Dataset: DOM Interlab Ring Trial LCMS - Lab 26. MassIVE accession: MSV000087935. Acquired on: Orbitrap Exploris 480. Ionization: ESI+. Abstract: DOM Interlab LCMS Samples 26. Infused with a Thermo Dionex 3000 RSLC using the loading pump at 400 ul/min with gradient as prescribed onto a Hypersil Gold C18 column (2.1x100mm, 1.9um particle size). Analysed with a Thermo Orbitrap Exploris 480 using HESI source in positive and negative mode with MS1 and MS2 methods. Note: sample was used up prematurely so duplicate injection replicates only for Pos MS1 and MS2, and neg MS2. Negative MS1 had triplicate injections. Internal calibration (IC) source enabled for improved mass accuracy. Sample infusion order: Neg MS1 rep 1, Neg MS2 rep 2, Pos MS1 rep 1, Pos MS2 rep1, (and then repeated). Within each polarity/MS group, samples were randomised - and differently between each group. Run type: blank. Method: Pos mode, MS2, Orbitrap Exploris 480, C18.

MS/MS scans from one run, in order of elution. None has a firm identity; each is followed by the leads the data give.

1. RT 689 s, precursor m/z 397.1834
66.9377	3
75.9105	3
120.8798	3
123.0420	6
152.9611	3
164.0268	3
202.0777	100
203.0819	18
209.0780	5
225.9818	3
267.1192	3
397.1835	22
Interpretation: Best ion formula, uncertain: C18H30NaO8+. Confidence 0.75.
Assigned peaks: 123.0420 C5H8NaO2+ | 209.0780 C9H14NaO4+ | 397.1835 precursor

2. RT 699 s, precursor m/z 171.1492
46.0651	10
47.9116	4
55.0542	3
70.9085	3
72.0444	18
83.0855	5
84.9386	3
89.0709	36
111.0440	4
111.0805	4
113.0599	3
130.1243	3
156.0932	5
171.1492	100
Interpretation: Likely 3-Cyclohexyl-1,1-dimethylurea, CN(C)C(=O)NC1CCCCC1 (C9H18N2O, [M+H]+). Likely class: Organic carbonic acids and derivatives. Confidence 0.88.
Chance of each structure for C9H18N2O [M+H]+: 3-Cyclohexyl-1,1-dimethylurea, CN(C)C(=O)NC1CCCCC1: 0.88 | other: 0.12
Assigned peaks: 46.0651 C2H8N+ | 55.0542 C4H7+ | 72.0444 C3H6NO+ (loss of C6H13N) | 83.0855 C6H11+ from *C1CCCCC1 | 89.0709 C3H9N2O+ (loss of C6H10) | 111.0805 C7H11O+ (loss of C2H8N2) | 171.1492 precursor

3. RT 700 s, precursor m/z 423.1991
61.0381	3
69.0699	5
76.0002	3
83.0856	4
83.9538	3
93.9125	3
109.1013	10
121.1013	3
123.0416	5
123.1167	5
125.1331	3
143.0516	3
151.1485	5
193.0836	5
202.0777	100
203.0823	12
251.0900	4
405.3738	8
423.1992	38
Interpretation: Best ion formula, uncertain: C20H32NaO8+. Confidence 0.73.
Assigned peaks: 69.0699 C5H9+ | 83.0856 C6H11+ | 109.1013 C8H13+ | 123.0416 C5H8NaO2+ | 123.1167 C9H15+ | 151.1485 C11H19+ | 193.0836 C9H14NaO3+ | 423.1992 precursor

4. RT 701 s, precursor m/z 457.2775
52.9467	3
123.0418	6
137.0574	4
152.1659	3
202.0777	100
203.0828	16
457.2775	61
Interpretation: Formula candidates: C22H42NaO8+ 0.30.

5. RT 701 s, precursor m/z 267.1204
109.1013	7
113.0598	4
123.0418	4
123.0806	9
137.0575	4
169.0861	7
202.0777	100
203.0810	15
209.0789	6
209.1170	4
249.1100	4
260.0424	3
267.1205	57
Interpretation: Best ion formula, uncertain: C12H20NaO5+. Much of the strong signal is not assigned to this ion.

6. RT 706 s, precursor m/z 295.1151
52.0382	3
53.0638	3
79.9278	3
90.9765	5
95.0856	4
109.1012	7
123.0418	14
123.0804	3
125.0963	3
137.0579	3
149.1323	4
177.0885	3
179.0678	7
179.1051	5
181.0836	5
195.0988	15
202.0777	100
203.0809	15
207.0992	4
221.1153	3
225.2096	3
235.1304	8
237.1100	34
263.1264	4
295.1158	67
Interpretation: Best ion formula, uncertain: C13H20NaO6+. The call may need more than this one scan.

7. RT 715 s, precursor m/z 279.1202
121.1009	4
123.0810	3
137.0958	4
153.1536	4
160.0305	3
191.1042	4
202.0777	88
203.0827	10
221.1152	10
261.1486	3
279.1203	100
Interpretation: Composition C13H20NaO5+; not identified further. Another ion of the same compound would help confirm this.

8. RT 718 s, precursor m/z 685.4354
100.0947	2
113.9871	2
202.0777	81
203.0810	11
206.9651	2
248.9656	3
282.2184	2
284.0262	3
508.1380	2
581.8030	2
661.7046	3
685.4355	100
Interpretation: Tentatively Tris(2,4-di-tert-butylphenyl)phosphate, CC(C)(C)c1ccc(OP(=O)(Oc2ccc(C(C)(C)C)cc2C(C)(C)C)Oc2ccc(C(C)(C)C)cc2C(C)(C)C)c(C(C)(C)C)c1 (C42H63O4P, [M+Na]+). Another ion of the same compound would help confirm this. Confidence 0.55.

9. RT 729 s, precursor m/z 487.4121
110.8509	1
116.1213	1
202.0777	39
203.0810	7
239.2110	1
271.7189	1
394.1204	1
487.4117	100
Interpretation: Composition C30H56NaO3+; not identified further. Another ion of the same compound would help confirm this.

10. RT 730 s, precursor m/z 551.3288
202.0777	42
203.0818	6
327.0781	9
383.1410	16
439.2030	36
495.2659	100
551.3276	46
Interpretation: Tentatively bis(2,4-ditert-butylphenyl) phenyl phosphate, CC(C)(C)c1ccc(OP(=O)(Oc2ccccc2)Oc2ccc(C(C)(C)C)cc2C(C)(C)C)c(C(C)(C)C)c1 (C34H47O4P, [M+H]+). Confidence 0.52.
Chance of each structure for C34H47O4P [M+H]+: bis(2,4-ditert-butylphenyl) phenyl phosphate, CC(C)(C)c1ccc(OP(=O)(Oc2ccccc2)Oc2ccc(C(C)(C)C)cc2C(C)(C)C)c(C(C)(C)C)c1: 0.52 | other: 0.48
Assigned peaks: 327.0781 C18H16O4P+ | 383.1410 C22H24O4P+ | 439.2030 C26H32O4P+ | 495.2659 C30H40O4P+ (loss of C4H8) | 551.3276 precursor

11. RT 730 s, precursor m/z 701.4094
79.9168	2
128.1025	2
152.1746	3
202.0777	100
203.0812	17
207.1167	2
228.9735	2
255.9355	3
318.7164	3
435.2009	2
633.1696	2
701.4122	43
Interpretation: Tentatively Tris(2,4-di-tert-butylphenyl)phosphate, CC(C)(C)c1ccc(OP(=O)(Oc2ccc(C(C)(C)C)cc2C(C)(C)C)Oc2ccc(C(C)(C)C)cc2C(C)(C)C)c(C(C)(C)C)c1 (C42H63O4P, [M+K]+). Another ion of the same compound would help confirm this. Confidence 0.65.

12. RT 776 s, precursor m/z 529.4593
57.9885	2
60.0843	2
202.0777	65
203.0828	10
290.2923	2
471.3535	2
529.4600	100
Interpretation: Composition C33H62NaO3+; not identified further. Another ion of the same compound would help confirm this.

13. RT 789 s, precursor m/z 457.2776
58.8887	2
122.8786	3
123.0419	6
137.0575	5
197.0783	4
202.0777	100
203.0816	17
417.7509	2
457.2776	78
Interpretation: Formula candidates: C22H42NaO8+ 0.18.

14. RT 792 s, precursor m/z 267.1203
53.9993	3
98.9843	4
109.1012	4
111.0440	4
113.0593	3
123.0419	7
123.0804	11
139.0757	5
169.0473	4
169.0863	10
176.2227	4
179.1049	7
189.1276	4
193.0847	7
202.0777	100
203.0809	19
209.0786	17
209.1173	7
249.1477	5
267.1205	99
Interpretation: Best ion formula, uncertain: C12H20NaO5+.

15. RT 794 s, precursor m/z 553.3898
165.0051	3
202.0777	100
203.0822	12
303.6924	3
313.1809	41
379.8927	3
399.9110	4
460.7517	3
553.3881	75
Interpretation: Composition C30H58NaO5S+; not identified further. Another ion of the same compound would help confirm this.

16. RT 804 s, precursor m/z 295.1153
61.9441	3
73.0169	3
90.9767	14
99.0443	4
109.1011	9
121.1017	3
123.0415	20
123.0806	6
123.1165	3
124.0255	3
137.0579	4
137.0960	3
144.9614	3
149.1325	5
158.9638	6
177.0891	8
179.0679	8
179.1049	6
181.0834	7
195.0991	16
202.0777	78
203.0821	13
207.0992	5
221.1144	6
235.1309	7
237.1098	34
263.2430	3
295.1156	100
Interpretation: Best ion formula, uncertain: C13H20NaO6+. The call may need more than this one scan.

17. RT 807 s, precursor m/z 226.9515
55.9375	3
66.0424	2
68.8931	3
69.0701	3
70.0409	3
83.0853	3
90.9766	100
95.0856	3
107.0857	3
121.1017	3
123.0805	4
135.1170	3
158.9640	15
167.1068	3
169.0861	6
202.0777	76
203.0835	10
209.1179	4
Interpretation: Probably not a sample metabolite as such: salt cluster ion, C3HO4F3Na3+. Confidence 0.97.

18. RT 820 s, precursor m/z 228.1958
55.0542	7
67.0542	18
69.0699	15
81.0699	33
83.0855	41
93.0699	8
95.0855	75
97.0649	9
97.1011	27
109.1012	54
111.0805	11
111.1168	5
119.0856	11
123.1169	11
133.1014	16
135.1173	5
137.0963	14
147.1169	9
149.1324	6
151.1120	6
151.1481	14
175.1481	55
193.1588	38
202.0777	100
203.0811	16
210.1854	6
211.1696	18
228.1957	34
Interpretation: Composition C13H26NO2+; not identified further. Confidence 1.00.
Assigned peaks: 55.0542 C4H7+ | 67.0542 C5H7+ | 69.0699 C5H9+ | 81.0699 C6H9+ | 83.0855 C6H11+ | 93.0699 C7H9+ | 95.0855 C7H11+ | 97.0649 C6H9O+ | 97.1011 C7H13+ | 109.1012 C8H13+ | 111.0805 C7H11O+ | 111.1168 C8H15+ | 119.0856 C9H11+ | 123.1169 C9H15+ | 133.1014 C10H13+ (loss of C3H13NO2) | 135.1173 C10H15+ (loss of C3H11NO2) | 147.1169 C11H15+ (loss of C2H11NO2) | 149.1324 C11H17+ (loss of C2H9NO2) | 151.1120 C10H15O+ (loss of C3H11NO) | 151.1481 C11H19+ (loss of C2H7NO2) | 175.1481 C13H19+ (loss of 2 H2O + NH3) | 193.1588 C13H21O+ (loss of H2O + NH3) | 210.1854 C13H24NO+ (loss of H2O) | 211.1696 C13H23O2+ (loss of NH3) | 228.1957 precursor

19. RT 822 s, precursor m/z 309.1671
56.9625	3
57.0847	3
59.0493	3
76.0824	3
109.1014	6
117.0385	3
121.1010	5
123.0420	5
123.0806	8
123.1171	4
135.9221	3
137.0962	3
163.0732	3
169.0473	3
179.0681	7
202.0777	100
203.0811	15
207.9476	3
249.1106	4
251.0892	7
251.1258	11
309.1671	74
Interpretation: Unknown.
